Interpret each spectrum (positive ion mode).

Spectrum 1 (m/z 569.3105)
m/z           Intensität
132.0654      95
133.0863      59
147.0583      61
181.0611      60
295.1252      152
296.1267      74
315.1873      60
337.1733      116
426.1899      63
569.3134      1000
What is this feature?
Tentative composition C24H50NaO13+. Another ion of the same compound would help confirm this. Eluted at 301 s.

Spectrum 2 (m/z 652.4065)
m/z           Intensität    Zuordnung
131.0697      68
133.0853      1000
134.0890      50
175.0959      53            C8H15O4+
177.1120      375
221.1383      82
309.1906      40            C14H29O7+ from *CCOCCOCCOCCOCCOCCOCCO
635.3840      218           C28H59O15+ loss of NH3
636.3865      58
652.4098      173           precursor
Best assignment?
[M+NH4]+ of C28H58O15, probably HO-PEG14-OH, OCCOCCOCCOCCOCCOCCOCCOCCOCCOCCOCCOCCOCCOCCO. Likely class: Organooxygen compounds. Eluted at 311 s.
Ranked candidates for C28H58O15 [M+NH4]+: HO-PEG14-OH, OCCOCCOCCOCCOCCOCCOCCOCCOCCOCCOCCOCCOCCOCCO 79% | other 21%

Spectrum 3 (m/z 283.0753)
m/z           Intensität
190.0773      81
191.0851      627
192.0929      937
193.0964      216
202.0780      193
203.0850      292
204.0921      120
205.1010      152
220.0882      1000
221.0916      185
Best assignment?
Likely calcium adduct ion: CaC14H15N2O2+. Eluted at 265 s.

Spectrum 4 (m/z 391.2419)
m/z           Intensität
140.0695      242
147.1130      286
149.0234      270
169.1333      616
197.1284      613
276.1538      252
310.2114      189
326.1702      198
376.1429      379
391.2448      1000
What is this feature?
No formula scored well. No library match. Eluted at 258 s.

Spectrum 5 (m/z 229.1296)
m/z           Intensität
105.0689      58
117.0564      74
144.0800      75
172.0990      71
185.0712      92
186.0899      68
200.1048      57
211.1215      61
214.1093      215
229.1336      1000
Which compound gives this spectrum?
Tentative formulas, best first: C14H17N2O+ (96% of fragment height). The first would be C14H16N2O as [M+H]+. Under C14H17N2O+: fragment formulas: 211.1215 C14H15N2+, 200.1048 C13H14NO+, 186.0899 C12H12NO+, 185.0712 C11H9N2O+, 144.0800 C10H10N+, 105.0689 C8H9+. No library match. Eluted at 259 s.

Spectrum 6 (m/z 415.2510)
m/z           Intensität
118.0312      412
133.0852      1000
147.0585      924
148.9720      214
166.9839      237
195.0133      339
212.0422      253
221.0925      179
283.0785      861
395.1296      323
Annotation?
No formula scored well. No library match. Eluted at 263 s.

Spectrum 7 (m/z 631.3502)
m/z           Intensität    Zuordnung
99.0428       385           C5H7O2+
111.0429      281           C6H7O2+
125.0588      109           C7H9O2+
129.0541      118           C6H9O3+
131.0699      120
133.0855      1000
155.0696      280           C8H11O3+
177.1124      317
261.1323      122           C12H21O6+
631.3516      139           precursor
What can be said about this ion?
Likely formula C28H54O15 ([M+H]+, ion C28H55O15+). Eluted at 299 s.
Ranked candidates for C28H54O15 [M+H]+: OCCOCCOCCOCCOCCOCCOC1COC2C(OCCOCCOCCOCCOCCO)COC12 (in silico) 5% | O=C(O)CCCCC(=O)OCCOCCOCCOCCOCCOCCOCCOCCOCCOCCOCCO 4% | O=C(CCCCC(=O)OCCOCCOCCOCCOCCOCCO)OCCOCCOCCOCCOCCO (in silico) 3% | other 88%

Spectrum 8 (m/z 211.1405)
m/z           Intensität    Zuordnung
98.0588       1000          C5H8NO+
114.0903      749           C6H12NO+ loss of C5H7NO
120.0799      555           C8H10N+ loss of C3H9NO2
136.0747      364           C8H10NO+ loss of C3H9NO
137.0708      395           C7H9N2O+ loss of C4H10O
138.1274      421           C9H16N+ loss of C2H3NO2
167.1175      406           C9H15N2O+ loss of C2H4O
193.1338      341           C11H17N2O+ loss of H2O
195.0921      729
211.1429      504           precursor
Identity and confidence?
Tentative composition C11H19N2O2+. This scan alone may not settle the call. Eluted at 264 s.

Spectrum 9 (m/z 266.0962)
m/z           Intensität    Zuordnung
97.9900       37
101.0219      105
103.0535      231           C8H7+
117.0362      39
120.0800      1000          C8H10N+
121.0833      92
159.0446      43            C10H7O2+
166.0856      44            C9H12NO2+
202.0848      77            C10H13NNaO2+ loss of CH2O2 + H2O
221.0919      45
Annotation?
Tentative composition C11H17NNaO5+. Another ion of the same compound would help confirm this. Eluted at 275 s.

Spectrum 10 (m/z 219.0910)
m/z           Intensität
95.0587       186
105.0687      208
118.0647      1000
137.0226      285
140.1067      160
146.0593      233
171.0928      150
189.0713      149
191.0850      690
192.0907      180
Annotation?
Tentative formulas, best first: C15H11N2+ (47% of fragment height). The first would be C15H10N2 as [M+H]+. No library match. Eluted at 286 s.

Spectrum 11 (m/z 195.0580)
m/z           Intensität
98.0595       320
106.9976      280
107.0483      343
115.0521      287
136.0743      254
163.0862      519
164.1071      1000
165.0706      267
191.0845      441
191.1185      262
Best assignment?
No formula scored well. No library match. Eluted at 299 s.

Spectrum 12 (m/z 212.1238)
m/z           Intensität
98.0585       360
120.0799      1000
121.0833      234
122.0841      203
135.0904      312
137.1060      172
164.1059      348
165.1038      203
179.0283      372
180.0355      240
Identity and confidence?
No formula scored well. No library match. Eluted at 297 s.

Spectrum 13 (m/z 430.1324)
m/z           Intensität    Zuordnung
120.0800      434           C8H10N+
134.0262      170
140.0705      184           C7H10NO2+
162.0908      188           C10H12NO+
166.0865      342           C9H12NO2+
176.0369      139
296.0773      1000
297.0783      140
412.1263      127           C19H18N5O6+ loss of H2O
430.1366      812           precursor
What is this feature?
[M+H]+ of C19H19N5O7; best candidate, uncertain: O=c1[nH]c(=O)c2nc(-c3c[nH]c4ccccc34)c(=O)n(CC(O)C(O)C(O)CO)c2[nH]1. Likely class: Pteridines and derivatives. This scan alone may not settle the call. Eluted at 276 s.
Ranked candidates for C19H19N5O7 [M+H]+: O=c1[nH]c(=O)c2nc(-c3c[nH]c4ccccc34)c(=O)n(CC(O)C(O)C(O)CO)c2[nH]1 69% | other 31%

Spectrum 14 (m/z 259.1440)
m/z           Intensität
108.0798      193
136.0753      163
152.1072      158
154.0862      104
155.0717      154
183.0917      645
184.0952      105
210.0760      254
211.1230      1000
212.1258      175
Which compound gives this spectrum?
Tentative formulas, best first: C15H19N2O2+ (90% of fragment height). The first would be C15H18N2O2 as [M+H]+. Under C15H19N2O2+: assigned ions: 211.1230 C14H15N2+, 183.0917 C12H11N2+, 154.0862 C8H12NO2+, 152.1072 C9H14NO+, 136.0753 C8H10NO+, 108.0798 C7H10N+. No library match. Eluted at 285 s.

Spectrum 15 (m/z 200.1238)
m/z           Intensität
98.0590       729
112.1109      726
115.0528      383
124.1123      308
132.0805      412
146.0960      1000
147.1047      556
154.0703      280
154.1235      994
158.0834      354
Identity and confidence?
Small ions: 124.1123 C8H14N+. No formula scored well. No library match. Eluted at 302 s.

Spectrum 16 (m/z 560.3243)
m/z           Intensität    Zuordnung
99.0438       390           C5H7O2+
112.0855      440
133.0600      429
133.0856      1000
138.1012      446
155.0698      560           C8H11O3+
305.1594      479           C14H25O7+
308.1620      454           C20H22NO2+
331.1403      989
543.3014      702           C24H47O13+ loss of NH3
Best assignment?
Tentative composition C24H50NO13+. Another ion of the same compound would help confirm this. Eluted at 286 s.

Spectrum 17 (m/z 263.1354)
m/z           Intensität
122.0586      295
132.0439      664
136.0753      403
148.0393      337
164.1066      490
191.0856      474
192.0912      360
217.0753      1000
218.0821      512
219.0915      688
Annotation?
No formula scored well. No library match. Eluted at 264 s.

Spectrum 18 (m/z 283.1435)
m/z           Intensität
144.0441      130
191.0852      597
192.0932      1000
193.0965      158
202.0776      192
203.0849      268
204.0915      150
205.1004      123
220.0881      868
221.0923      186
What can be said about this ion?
Likely calcium adduct ion: CaC10H27O6+. Eluted at 260 s.

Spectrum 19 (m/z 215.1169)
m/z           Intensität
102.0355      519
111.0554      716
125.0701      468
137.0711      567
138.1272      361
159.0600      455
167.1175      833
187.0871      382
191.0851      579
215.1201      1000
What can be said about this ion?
Mass differences fit C2H4 to 187.0871, C6H6 to 137.0711. Small ions: 111.0554 C5H7N2O+. No formula scored well. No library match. Eluted at 262 s.

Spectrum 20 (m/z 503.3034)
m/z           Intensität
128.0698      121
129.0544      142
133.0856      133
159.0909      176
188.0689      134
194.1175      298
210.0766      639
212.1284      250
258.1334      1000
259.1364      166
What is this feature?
Ion formula C22H47O12+; adduct and structure open. This scan alone may not settle the call. Some main peaks are unassigned, so the spectrum may be mixed. Eluted at 292 s.

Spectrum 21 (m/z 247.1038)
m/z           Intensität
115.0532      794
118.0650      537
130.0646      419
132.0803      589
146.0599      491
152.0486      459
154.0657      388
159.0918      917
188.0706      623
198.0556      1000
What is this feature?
Likely calcium adduct ion: CaC10H23O2S+. Eluted at 295 s.

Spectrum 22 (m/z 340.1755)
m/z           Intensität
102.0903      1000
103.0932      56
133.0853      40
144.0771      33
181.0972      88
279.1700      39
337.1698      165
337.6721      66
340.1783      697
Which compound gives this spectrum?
No formula scored well. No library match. Eluted at 311 s.

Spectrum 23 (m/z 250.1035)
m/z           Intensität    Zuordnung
120.0798      167           C8H10N+
138.0553      225           C7H8NO2+
141.1382      246
144.0440      223           C9H6NO+
152.0816      1000
175.1227      308
176.1288      346
186.0916      222           C12H12NO+ loss of CH2O2 + H2O
203.1552      277
232.0974      372           C13H14NO3+ loss of H2O
Which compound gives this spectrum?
Tentative composition C13H16NO4+. This scan alone may not settle the call. Eluted at 307 s.

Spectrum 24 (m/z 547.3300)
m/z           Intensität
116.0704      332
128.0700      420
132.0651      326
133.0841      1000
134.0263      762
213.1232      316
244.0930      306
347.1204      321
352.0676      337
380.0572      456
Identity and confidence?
Tentative composition C24H51O13+. This scan alone may not settle the call. Some main peaks are unassigned, so the spectrum may be mixed. Eluted at 301 s.

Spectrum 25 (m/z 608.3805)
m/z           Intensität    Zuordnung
131.0692      58
133.0854      1000
134.0889      98
175.0971      56            C8H15O4+
177.1122      446
221.1371      98
265.1646      49            C12H25O6+ from *CCOCCOCCOCCOCCOCCO
591.3584      215           C26H55O14+ loss of NH3
592.3615      37
608.3845      172           precursor
What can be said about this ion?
[M+NH4]+ of C26H54O14, probably HO-PEG13-OH, OCCOCCOCCOCCOCCOCCOCCOCCOCCOCCOCCOCCOCCO. Likely class: Organooxygen compounds. Eluted at 304 s.
Ranked candidates for C26H54O14 [M+NH4]+: HO-PEG13-OH, OCCOCCOCCOCCOCCOCCOCCOCCOCCOCCOCCOCCOCCO 89% | other 11%

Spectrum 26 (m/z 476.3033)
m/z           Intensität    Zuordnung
103.0377      271           C4H7O3+
120.0799      709
133.0860      1000
148.0612      241
166.0874      244
177.1116      542
391.1657      379
392.1675      241
439.1838      347
459.2808      347           C20H43O11+ loss of NH3
Annotation?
Tentative composition C20H46NO11+. Eluted at 280 s.

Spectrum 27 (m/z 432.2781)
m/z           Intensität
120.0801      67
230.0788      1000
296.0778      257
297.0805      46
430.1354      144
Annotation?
Tentative composition C18H42NO10+. This scan alone may not settle the call. Eluted at 269 s.

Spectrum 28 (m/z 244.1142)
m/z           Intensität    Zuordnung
96.0432       305           C5H6NO+
110.0588      137           C6H8NO+
112.0506      151
113.0584      128           C6H9O2+
129.0534      126           C6H9O3+
134.0960      469           C9H12N+
138.0907      1000          C8H12NO+
152.1068      220           C9H14NO+ loss of C2H4O4
180.1020      624           C10H14NO2+ loss of CH2O2 + H2O
198.1128      172           C10H16NO3+ loss of CH2O2
Which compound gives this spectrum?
Likely formula C11H17NO5 ([M+H]+, ion C11H18NO5+). This scan alone may not settle the call. Eluted at 274 s.

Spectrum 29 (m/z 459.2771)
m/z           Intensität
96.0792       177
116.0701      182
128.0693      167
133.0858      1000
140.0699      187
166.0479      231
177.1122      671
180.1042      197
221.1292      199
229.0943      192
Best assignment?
Ion formula C20H43O11+; adduct and structure open. This scan alone may not settle the call. Eluted at 280 s.

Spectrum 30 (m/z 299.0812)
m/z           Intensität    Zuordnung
130.0644      90            C9H8N+
155.0600      88            C10H7N2+
173.0292      110
211.1229      170           C14H15N2+ loss of C2O2S
213.0479      398           C12H9N2S+ loss of C4H6O2
214.0547      192
222.1145      99
255.0949      1000          C15H15N2S+ loss of CO2
256.0980      173
299.0848      821           precursor
What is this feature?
Tentative composition C16H15N2O2S+. Eluted at 277 s.

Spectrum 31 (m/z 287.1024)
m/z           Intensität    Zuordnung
120.0802      1000          C8H10N+
121.0840      103
139.0862      137           C7H11N2O+
162.0920      103           C10H12NO+
165.1032      141
166.0868      232           C9H12NO2+
175.0859      192           C10H11N2O+
193.0965      189
221.0919      665           C11H13N2O3+ loss of C4H2O
222.0955      170
Best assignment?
Tentative composition C15H15N2O4+. Eluted at 282 s.

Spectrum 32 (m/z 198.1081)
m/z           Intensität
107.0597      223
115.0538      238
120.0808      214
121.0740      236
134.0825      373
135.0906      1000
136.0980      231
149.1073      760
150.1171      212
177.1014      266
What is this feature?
No formula scored well. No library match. Eluted at 276 s.

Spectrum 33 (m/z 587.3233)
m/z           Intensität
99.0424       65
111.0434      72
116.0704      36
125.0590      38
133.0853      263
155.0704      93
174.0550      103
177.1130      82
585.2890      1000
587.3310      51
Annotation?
Tentative composition C26H51O14+. This scan alone may not settle the call. Some main peaks are unassigned, so the spectrum may be mixed. Eluted at 294 s.

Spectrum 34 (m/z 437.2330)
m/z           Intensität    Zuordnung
120.0795      31
143.0393      42
230.0787      830
231.0815      89
267.1315      107
407.1904      131           C16H32NaO10+ loss of C2H6
437.2362      1000          precursor
What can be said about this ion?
[M+Na]+ of C18H38O10; best candidate, uncertain: Nonaethylene glycol, OCCOCCOCCOCCOCCOCCOCCOCCOCCO. Another ion of the same compound would help confirm this. Eluted at 267 s.

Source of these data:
Species: Photorhabdus or Xenorhabdus
Acquired on: impact
Preparation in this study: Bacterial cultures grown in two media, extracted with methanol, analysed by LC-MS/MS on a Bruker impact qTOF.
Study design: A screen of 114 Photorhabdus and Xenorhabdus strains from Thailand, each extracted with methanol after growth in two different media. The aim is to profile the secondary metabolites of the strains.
Sample: extract: methanol; material: bacterial culture extract; method: Bruker impact qTOF LC-MS/MS
Study: PhotoXeno Thai screen
Accession: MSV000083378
